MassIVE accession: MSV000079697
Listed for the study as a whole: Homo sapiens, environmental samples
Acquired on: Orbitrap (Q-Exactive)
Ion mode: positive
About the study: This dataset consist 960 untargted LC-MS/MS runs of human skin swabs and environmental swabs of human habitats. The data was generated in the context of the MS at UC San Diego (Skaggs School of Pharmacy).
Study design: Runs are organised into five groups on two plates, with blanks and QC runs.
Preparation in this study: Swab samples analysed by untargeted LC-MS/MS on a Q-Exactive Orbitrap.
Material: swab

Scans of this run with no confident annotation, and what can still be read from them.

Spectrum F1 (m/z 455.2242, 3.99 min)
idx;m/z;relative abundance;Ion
1;455.225;1.000;C21H36NaO9+ precursor
2;211.094;0.206;C9H16NaO4+
3;267.120;0.165;C12H20NaO5+ (C9H16O4 lost)
4;125.096;0.061;
5;189.112;0.050;C9H17O4+
6;245.138;0.048;C12H21O5+
7;97.102;0.034;C7H13+
8;268.123;0.028;
9;83.086;0.026;C6H11+
10;212.097;0.024;
11;111.081;0.022;C7H11O+
12;107.086;0.022;C8H11+
13;99.045;0.018;C5H7O2+
14;95.086;0.018;C7H11+
15;89.060;0.017;C4H9O2+
16;81.070;0.016;C6H9+
17;135.080;0.015;
18;119.086;0.014;C9H11+
19;93.070;0.014;C7H9+
20;165.091;0.014;C10H13O2+
21;133.101;0.013;C10H13+
22;109.065;0.013;C7H9O+
23;171.101;0.013;C9H15O3+
24;109.101;0.013;C8H13+
25;121.101;0.012;C9H13+
26;95.049;0.012;C6H7O+
27;123.081;0.012;
28;153.091;0.011;C9H13O2+
29;127.075;0.011;C7H11O2+
30;105.070;0.011;C8H9+
31;149.096;0.011;C10H13O+
32;101.060;0.011;C5H9O2+
33;227.127;0.010;C12H19O4+
34;143.106;0.009;C8H15O2+
35;133.086;0.009;C6H13O3+
36;83.050;0.009;C5H7O+
ID: Tentative composition C21H36NaO9+.

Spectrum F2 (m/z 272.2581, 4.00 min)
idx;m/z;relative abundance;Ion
1;272.258;1.000;C16H34NO2+ precursor
2;87.045;0.195;C4H7O2+ (C12H27N lost)
3;186.221;0.187;C12H28N+ (C4H6O2 lost)
4;187.225;0.030;
5;93.070;0.017;C7H9+ (C9H25NO2 lost)
6;95.086;0.014;C7H11+ (C9H23NO2 lost)
7;114.092;0.013;C6H12NO+ (C10H22O lost)
8;132.102;0.012;C6H14NO2+ (C10H20 lost)
9;188.128;0.012;
10;109.101;0.011;C8H13+ (C8H21NO2 lost)
11;81.070;0.010;C6H9+ (C10H25NO2 lost)
12;128.107;0.009;C7H14NO+ (C9H20O lost)
13;145.101;0.008;
14;107.087;0.008;
15;88.049;0.008;
16;121.103;0.008;
17;119.087;0.007;
18;85.066;0.007;
19;111.082;0.007;
20;97.066;0.006;
21;133.103;0.006;
22;79.055;0.005;
23;105.071;0.005;
24;174.115;0.005;
ID: Likely 3-carboxypropyl-decyl-dimethylazanium, CCCCCCCCCC[N+](C)(C)CCCC(=O)O or a close isomer (C16H34NO2, [M]+). Class: Fatty Acyls.
Structure candidates for C16H34NO2 [M]+, most likely first: 3-carboxypropyl-decyl-dimethylazanium, CCCCCCCCCC[N+](C)(C)CCCC(=O)O (0.74) | other (0.26)

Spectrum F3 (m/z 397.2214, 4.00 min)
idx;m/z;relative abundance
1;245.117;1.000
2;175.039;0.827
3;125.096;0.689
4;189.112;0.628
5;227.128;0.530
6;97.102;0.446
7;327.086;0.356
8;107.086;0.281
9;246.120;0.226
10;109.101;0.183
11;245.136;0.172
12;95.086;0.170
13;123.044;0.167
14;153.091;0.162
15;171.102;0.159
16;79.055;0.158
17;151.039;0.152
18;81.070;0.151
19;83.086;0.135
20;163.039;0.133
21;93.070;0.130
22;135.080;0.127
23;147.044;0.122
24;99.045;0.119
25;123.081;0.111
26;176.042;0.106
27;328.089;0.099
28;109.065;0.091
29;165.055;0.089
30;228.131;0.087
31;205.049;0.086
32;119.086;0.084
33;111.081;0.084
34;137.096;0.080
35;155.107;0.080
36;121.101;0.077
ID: Small ions: 123.044 C7H7O2+, 121.101 C9H13+, 119.086 C9H11+, 111.081 C7H11O+, 109.101 C8H13+, 109.065 C7H9O+, 107.086 C8H11+, 99.045 C5H7O2+, 97.102 C7H13+, 95.086 C7H11+, 93.070 C7H9+, 83.086 C6H11+, 81.070 C6H9+, 79.055 C6H7+. No formula scored well. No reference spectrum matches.

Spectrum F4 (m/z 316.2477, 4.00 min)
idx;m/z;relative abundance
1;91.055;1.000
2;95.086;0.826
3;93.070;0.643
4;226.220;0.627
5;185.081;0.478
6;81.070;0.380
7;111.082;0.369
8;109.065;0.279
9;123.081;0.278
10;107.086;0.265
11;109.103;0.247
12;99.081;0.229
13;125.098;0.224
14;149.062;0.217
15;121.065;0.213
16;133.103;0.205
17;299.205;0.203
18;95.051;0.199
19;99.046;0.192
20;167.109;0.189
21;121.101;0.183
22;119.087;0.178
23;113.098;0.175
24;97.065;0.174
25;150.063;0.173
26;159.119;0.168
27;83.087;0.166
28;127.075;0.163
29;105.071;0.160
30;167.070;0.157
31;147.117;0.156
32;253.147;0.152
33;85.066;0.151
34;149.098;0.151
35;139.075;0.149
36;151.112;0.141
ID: Ion C17H34NO4+, likely [M+NH4]+ of C17H30O4; structure open.

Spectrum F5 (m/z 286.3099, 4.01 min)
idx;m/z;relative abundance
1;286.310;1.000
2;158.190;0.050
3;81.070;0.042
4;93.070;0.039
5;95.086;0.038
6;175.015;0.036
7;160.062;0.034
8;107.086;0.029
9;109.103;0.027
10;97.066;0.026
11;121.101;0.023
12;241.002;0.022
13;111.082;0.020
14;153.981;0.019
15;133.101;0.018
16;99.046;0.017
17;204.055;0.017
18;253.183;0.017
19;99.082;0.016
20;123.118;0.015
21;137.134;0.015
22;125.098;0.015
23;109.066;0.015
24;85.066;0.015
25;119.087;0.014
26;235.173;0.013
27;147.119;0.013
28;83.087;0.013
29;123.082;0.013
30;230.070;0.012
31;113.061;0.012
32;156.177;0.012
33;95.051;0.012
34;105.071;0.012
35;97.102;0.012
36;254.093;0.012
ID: The ion is C18H40NO+. This scan alone may not settle the call.

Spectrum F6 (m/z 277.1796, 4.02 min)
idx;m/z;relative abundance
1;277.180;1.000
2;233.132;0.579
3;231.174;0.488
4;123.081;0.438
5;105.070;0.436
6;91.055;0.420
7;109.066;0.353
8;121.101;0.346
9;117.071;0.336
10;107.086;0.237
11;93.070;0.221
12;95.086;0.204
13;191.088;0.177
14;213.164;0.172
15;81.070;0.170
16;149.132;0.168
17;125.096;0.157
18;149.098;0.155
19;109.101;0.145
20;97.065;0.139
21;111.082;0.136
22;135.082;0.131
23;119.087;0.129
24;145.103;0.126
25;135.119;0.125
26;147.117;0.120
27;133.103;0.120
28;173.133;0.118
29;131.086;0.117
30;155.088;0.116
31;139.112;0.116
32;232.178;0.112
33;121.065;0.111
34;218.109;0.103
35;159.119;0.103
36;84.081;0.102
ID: Precursor loses CH2O2 to 231.174, CH2O2 + H2O to 213.164. Small ions: 173.133 C13H17+, 149.132 C11H17+, 147.117 C11H15+, 139.112 C9H15O+, 131.086 C10H11+, 121.101 C9H13+, 121.065 C8H9O+, 109.101 C8H13+, 107.086 C8H11+, 105.070 C8H9+, 97.065 C6H9O+, 95.086 C7H11+, 93.070 C7H9+, 91.055 C7H7+, 84.081 C5H10N+, 81.070 C6H9+. No formula scored well. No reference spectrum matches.

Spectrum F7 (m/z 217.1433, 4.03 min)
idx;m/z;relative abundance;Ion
1;125.096;1.000;
2;97.102;0.797;C7H13+ (C4H8O4 lost)
3;217.143;0.404;C11H21O4+ precursor
4;107.086;0.377;C8H11+ (C3H10O4 lost)
5;135.080;0.263;
6;153.091;0.249;C9H13O2+ (C2H8O2 lost)
7;83.086;0.211;C6H11+ (C5H10O4 lost)
8;126.099;0.107;
9;171.138;0.099;C10H19O2+ (CH2O2 lost)
10;93.070;0.097;C7H9+ (C4H12O4 lost)
11;79.055;0.095;C6H7+ (C5H14O4 lost)
12;98.105;0.071;
13;81.070;0.067;C6H9+ (C5H12O4 lost)
14;171.102;0.066;C9H15O3+ (C2H6O lost)
15;189.112;0.059;C9H17O4+ (C2H4 lost)
16;143.107;0.048;C8H15O2+ (C3H6O2 lost)
17;108.089;0.039;
18;109.101;0.039;
19;154.094;0.032;
20;136.084;0.028;
21;159.117;0.028;
22;111.081;0.028;
23;117.070;0.027;
24;83.050;0.023;
25;95.086;0.022;
ID: [M+H]+ of C11H20O4; best candidate, uncertain: azelaic acid monoethyl ester, CCOC(=O)CCCCCCCC(=O)O.
Structure candidates for C11H20O4 [M+H]+, most likely first: azelaic acid monoethyl ester, CCOC(=O)CCCCCCCC(=O)O (0.55) | Undecanedioic acid, O=C(O)CCCCCCCCCC(=O)O (0.03) | other (0.42)

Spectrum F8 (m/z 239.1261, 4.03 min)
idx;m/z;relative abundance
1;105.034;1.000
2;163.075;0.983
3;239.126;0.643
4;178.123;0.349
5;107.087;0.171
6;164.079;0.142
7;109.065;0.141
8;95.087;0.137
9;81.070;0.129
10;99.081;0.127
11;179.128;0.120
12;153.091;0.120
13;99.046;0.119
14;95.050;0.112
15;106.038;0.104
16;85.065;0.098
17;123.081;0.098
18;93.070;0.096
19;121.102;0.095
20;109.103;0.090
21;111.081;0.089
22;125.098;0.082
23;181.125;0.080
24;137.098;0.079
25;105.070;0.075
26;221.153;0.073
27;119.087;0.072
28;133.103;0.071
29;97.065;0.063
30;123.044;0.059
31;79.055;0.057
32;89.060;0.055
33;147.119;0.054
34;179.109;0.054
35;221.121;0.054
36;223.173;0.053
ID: The ion is C11H20NaO4+. Another ion of the same compound would help confirm this.

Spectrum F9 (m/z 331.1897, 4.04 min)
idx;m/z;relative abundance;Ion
1;203.107;1.000;C13H15O2+ (C7H12O2 lost)
2;331.190;0.916;C20H27O4+ precursor
3;167.070;0.320;C9H11O3+ (C11H16O lost)
4;137.060;0.285;C8H9O2+ (C12H18O2 lost)
5;204.110;0.174;
6;288.099;0.101;
7;149.060;0.089;C9H9O2+ (C11H18O2 lost)
8;215.107;0.088;C14H15O2+ (C6H12O2 lost)
9;211.075;0.083;
10;81.070;0.083;C6H9+
11;95.086;0.082;C7H11+
12;227.143;0.076;C16H19O+ (C4H8O3 lost)
13;145.064;0.076;C10H9O+ (C10H18O3 lost)
14;183.080;0.072;C13H11O+ (C7H16O3 lost)
15;171.080;0.071;C12H11O+ (C8H16O3 lost)
16;107.086;0.070;C8H11+
17;285.184;0.067;C19H25O2+ (CH2O2 lost)
18;99.044;0.064;C5H7O2+
19;271.096;0.061;
20;109.065;0.059;C7H9O+
21;313.180;0.058;C20H25O3+ (H2O lost)
22;313.217;0.052;
23;109.102;0.051;C8H13+
24;157.101;0.050;C12H13+ (C8H14O4 lost)
25;93.070;0.050;C7H9+
26;119.086;0.047;C9H11+
27;133.101;0.045;C10H13+ (C10H14O4 lost)
28;267.175;0.044;C19H23O+ (CH2O2 + H2O lost)
29;125.096;0.044;
30;149.096;0.043;C10H13O+ (C10H14O3 lost)
31;147.117;0.043;C11H15+ (C9H12O4 lost)
32;85.065;0.043;C5H9O+
33;238.063;0.041;
34;159.117;0.041;C12H15+ (C8H12O4 lost)
35;121.101;0.040;C9H13+
36;105.070;0.039;
ID: Tentatively 15-Hydroxy-7-oxodehydroabietic acid, CC(C)(O)c1ccc2c(c1)C(=O)CC1C(C)(C(=O)O)CCCC21C or a related isomer (C20H26O4, [M+H]+).
Structure candidates for C20H26O4 [M+H]+, most likely first: 15-Hydroxy-7-oxodehydroabietic acid, CC(C)(O)c1ccc2c(c1)C(=O)CC1C(C)(C(=O)O)CCCC21C (0.20) | other (0.80)

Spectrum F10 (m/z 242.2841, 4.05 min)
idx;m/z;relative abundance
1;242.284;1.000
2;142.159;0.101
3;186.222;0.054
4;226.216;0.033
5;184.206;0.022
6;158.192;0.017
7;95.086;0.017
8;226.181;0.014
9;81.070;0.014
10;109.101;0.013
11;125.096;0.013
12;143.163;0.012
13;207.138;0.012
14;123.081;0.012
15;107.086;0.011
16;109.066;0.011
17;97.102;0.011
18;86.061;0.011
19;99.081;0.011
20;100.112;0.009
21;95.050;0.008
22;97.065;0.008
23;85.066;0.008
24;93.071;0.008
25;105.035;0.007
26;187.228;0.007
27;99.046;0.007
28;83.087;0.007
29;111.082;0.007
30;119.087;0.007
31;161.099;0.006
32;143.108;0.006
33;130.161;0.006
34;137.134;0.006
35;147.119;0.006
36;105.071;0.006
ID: [M]+ of C16H36N; best candidate, uncertain: Tetrabutylammonium, CCCC[N+](CCCC)(CCCC)CCCC.

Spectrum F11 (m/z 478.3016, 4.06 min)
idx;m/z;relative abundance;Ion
1;125.096;1.000;
2;107.086;0.791;C8H11+
3;123.081;0.614;
4;95.086;0.605;C7H11+
5;99.044;0.588;C5H7O2+
6;133.101;0.531;C10H13+
7;109.066;0.511;
8;149.096;0.510;C10H13O+
9;109.101;0.503;C8H13+
10;81.070;0.500;C6H9+
11;135.081;0.495;
12;95.050;0.494;C6H7O+
13;83.051;0.490;
14;121.101;0.468;C9H13+
15;93.070;0.466;C7H9+
16;119.087;0.439;
17;153.091;0.430;C9H13O2+
18;227.131;0.415;C15H17NO+•
19;163.112;0.414;C11H15O+
20;145.103;0.392;
21;147.117;0.389;C11H15+
22;151.112;0.384;C10H15O+
23;85.065;0.383;C5H9O+
24;165.093;0.367;
25;127.077;0.344;
26;101.060;0.343;C5H9O2+
27;105.070;0.338;C8H9+
28;111.081;0.327;C7H11O+
29;127.112;0.327;C8H15O+
30;167.109;0.327;
31;161.098;0.320;
32;97.066;0.313;C6H9O+
33;159.119;0.298;
34;137.096;0.294;C9H13O+
35;99.082;0.294;
36;143.107;0.278;C8H15O2+
ID: Tentative composition C23H44NO9+.

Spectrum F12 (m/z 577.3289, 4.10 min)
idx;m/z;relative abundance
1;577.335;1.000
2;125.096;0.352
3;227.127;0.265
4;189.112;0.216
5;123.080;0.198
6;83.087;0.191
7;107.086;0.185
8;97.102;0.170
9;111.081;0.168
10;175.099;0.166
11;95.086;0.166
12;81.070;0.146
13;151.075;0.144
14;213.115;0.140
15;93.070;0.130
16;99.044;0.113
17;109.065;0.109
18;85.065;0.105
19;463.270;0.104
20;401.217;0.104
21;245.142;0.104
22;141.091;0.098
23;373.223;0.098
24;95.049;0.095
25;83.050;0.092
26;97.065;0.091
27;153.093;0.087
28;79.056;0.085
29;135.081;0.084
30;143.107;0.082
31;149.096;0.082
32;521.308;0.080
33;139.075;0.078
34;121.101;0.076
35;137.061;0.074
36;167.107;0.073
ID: Small ions: 149.096 C10H13O+, 143.107 C8H15O2+, 141.091 C8H13O2+, 121.101 C9H13+, 111.081 C7H11O+, 109.065 C7H9O+, 107.086 C8H11+, 99.044 C5H7O2+, 97.102 C7H13+, 97.065 C6H9O+, 95.086 C7H11+, 95.049 C6H7O+, 93.070 C7H9+, 85.065 C5H9O+, 83.050 C5H7O+, 81.070 C6H9+. Candidate ion formulas, none certain: C31H49N2O6S+ (score 0.10, explains 90%). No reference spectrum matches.

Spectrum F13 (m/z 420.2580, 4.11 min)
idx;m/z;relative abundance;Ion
1;385.222;1.000;C20H33O7+ (H2O + NH3 lost)
2;227.127;0.929;C12H19O4+ (C8H19NO4 lost)
3;95.086;0.606;C7H11+
4;125.096;0.480;
5;189.112;0.454;C9H17O4+
6;213.112;0.412;C11H17O4+
7;245.138;0.399;C12H21O5+ (C8H17NO3 lost)
8;215.127;0.313;C11H19O4+
9;97.102;0.297;C7H13+
10;386.225;0.292;
11;83.086;0.225;C6H11+
12;229.143;0.200;C12H21O4+ (C8H17NO4 lost)
13;109.101;0.199;C8H13+
14;175.097;0.197;C8H15O4+
15;231.126;0.178;C14H17NO2+•
16;111.081;0.155;C7H11O+
17;107.086;0.153;C8H11+
18;228.134;0.151;
19;81.070;0.141;C6H9+
20;93.071;0.135;
21;159.104;0.107;C11H13N+•
22;363.220;0.099;
23;401.254;0.097;
24;121.103;0.093;
25;123.081;0.090;
26;173.119;0.089;
27;97.065;0.085;C6H9O+
28;139.112;0.083;C9H15O+
29;109.066;0.082;
30;79.055;0.079;C6H7+
31;135.081;0.078;
32;141.091;0.074;C8H13O2+
33;171.104;0.072;
34;119.086;0.071;C9H11+
35;157.088;0.070;
36;99.045;0.069;
ID: Tentative composition C20H38NO8+.

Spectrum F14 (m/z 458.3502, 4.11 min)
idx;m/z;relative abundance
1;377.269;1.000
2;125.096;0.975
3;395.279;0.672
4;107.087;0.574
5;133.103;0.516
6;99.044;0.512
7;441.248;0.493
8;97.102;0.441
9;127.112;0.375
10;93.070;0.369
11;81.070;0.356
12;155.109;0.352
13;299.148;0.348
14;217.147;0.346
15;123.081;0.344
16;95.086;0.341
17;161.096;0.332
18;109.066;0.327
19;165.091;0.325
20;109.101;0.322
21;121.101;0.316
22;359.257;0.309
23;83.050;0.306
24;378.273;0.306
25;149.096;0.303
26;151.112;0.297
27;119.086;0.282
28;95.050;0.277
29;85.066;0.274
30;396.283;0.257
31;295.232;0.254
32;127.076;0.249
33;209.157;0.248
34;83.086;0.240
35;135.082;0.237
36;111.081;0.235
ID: Small ions: 127.112 C8H15O+, 127.076 C7H11O2+, 121.101 C9H13+, 119.086 C9H11+, 111.081 C7H11O+, 109.101 C8H13+, 99.044 C5H7O2+, 97.102 C7H13+, 95.086 C7H11+, 95.050 C6H7O+, 93.070 C7H9+, 83.086 C6H11+, 83.050 C5H7O+, 81.070 C6H9+. No formula scored well. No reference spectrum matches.

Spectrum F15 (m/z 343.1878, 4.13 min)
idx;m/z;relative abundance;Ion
1;243.099;1.000;C8H20O6P+ (C6H12O lost)
2;98.985;0.948;H4O4P+
3;143.010;0.876;C2H8O5P+
4;101.096;0.597;C6H13O+
5;83.086;0.469;C6H11+
6;125.000;0.316;C2H6O4P+
7;199.073;0.300;C6H16O5P+ (C8H16O2 lost)
8;343.188;0.188;C14H32O7P+ precursor
9;89.060;0.116;C4H9O2+
10;244.102;0.103;
11;187.037;0.102;C4H12O6P+ (C10H20O lost)
12;169.026;0.071;C4H10O5P+ (C10H22O2 lost)
13;102.100;0.053;
14;84.089;0.039;
15;299.162;0.038;
16;145.122;0.031;
17;144.014;0.028;
18;200.077;0.025;
19;225.089;0.024;
ID: [M+H]+ of C14H31O7P; best candidate, uncertain: bis(2-butoxyethyl) 2-hydroxyethyl phosphate, CCCCOCCOP(=O)(OCCO)OCCOCCCC. Class: Organic phosphoric acids and derivatives.
Structure candidates for C14H31O7P [M+H]+, most likely first: bis(2-butoxyethyl) 2-hydroxyethyl phosphate, CCCCOCCOP(=O)(OCCO)OCCOCCCC (0.63) | CCCCOCCOCCOP(=O)(O)OCCOCCCC (in silico) (0.05) | other (0.32)

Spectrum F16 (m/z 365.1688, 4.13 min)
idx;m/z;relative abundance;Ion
1;365.169;1.000;C14H31NaO7P+ precursor
2;265.081;0.334;C8H19NaO6P+ (C6H12O lost)
3;146.982;0.315;C2H5NaO4P+
4;247.070;0.197;C8H17NaO5P+ (C6H14O2 lost)
5;164.992;0.060;C2H7NaO5P+
6;321.143;0.036;C12H27NaO6P+ (C2H4O lost)
7;266.084;0.035;
8;99.044;0.032;C5H7O2+
9;203.044;0.031;C6H13NaO4P+ (C8H18O3 lost)
10;141.089;0.026;C6H14NaO2+
11;248.074;0.024;
12;107.086;0.021;C8H11+
13;221.055;0.020;C6H15NaO5P+ (C8H16O2 lost)
14;95.086;0.020;C7H11+
15;109.065;0.019;C7H9O+
16;125.096;0.018;
17;81.070;0.017;C6H9+
18;95.050;0.017;C6H7O+
19;93.070;0.016;C7H9+
20;109.101;0.016;C8H13+
21;123.080;0.014;
22;119.086;0.013;
23;135.080;0.013;
24;268.299;0.013;
25;149.096;0.012;
26;133.101;0.012;
27;105.070;0.012;
28;99.081;0.012;
29;111.081;0.011;
30;137.096;0.011;
31;147.985;0.010;
32;145.101;0.010;
33;85.065;0.010;
34;131.085;0.010;
35;205.122;0.010;
36;121.101;0.010;
ID: Likely bis(2-butoxyethyl) 2-hydroxyethyl phosphate, CCCCOCCOP(=O)(OCCO)OCCOCCCC (C14H31O7P, [M+Na]+). Class: Organic phosphoric acids and derivatives.
Structure candidates for C14H31O7P [M+Na]+, most likely first: bis(2-butoxyethyl) 2-hydroxyethyl phosphate, CCCCOCCOP(=O)(OCCO)OCCOCCCC (0.71) | other (0.29)
